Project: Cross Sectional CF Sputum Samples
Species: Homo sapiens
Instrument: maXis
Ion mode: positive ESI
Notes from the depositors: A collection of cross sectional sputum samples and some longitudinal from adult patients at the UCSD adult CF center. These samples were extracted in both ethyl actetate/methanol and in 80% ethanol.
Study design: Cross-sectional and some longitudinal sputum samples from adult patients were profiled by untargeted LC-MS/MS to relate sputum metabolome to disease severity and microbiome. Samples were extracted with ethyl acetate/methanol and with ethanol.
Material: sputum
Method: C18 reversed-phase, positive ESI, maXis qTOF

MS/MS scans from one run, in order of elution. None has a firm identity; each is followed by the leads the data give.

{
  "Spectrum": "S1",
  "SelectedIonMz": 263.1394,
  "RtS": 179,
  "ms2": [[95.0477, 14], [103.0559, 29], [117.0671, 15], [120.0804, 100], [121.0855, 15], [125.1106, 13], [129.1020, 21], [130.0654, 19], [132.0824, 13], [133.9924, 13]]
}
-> Tentative composition C14H19N2O3+.

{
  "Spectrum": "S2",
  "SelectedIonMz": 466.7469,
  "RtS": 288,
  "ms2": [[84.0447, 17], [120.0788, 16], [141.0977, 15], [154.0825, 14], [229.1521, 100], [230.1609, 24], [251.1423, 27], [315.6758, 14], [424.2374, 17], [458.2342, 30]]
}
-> Fragments with one fitting formula: 84.0447 C4H6NO+. Possible markers: 84.0447 (glutamate or glutamine fragment).

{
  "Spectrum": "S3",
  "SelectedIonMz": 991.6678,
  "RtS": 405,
  "ms2": [[104.1073, 41, "C5H14NO+"], [184.0722, 13], [184.0975, 9, "C9H14NO3+"], [388.2776, 8], [496.3381, 100, "C24H51NO7P+"], [497.3414, 47], [498.3444, 12], [518.3218, 22], [519.3093, 10], [991.6747, 20, "precursor"]]
}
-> Ion formula C48H101N2O14P2+; adduct and structure open. This scan alone may not settle the call.

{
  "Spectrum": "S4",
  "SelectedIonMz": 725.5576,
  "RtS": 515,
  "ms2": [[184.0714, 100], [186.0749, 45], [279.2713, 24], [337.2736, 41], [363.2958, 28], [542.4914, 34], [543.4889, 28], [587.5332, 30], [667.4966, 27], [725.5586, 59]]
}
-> Tentative composition C41H78N2O6P+.

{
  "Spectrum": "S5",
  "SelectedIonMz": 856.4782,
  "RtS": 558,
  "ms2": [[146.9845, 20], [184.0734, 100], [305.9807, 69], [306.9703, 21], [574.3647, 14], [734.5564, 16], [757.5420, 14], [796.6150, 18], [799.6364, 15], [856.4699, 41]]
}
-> Unknown.

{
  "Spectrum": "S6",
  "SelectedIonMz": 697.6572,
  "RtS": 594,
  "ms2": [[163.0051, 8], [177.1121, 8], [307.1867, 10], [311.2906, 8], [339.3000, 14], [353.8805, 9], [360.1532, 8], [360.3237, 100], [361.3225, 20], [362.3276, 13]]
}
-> Candidate ion formulas, none certain: C46H85N2O2+ (53% of fragment height).

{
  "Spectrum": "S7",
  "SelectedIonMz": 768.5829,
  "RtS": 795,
  "ms2": [[81.0684, 8], [158.9646, 10], [184.0733, 100], [226.9527, 28], [362.9295, 13], [577.5159, 20, "C37H69O4+ (loss of C7H14NO3P)"], [709.5128, 16, "C41H74O7P+ (loss of C3H9N)"], [710.5228, 11, "C41H75O7P+•"], [711.5169, 10, "C40H74NO7P+•"], [768.5840, 15, "precursor"]]
}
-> Tentative composition C44H83NO7P+. This scan alone may not settle the call.
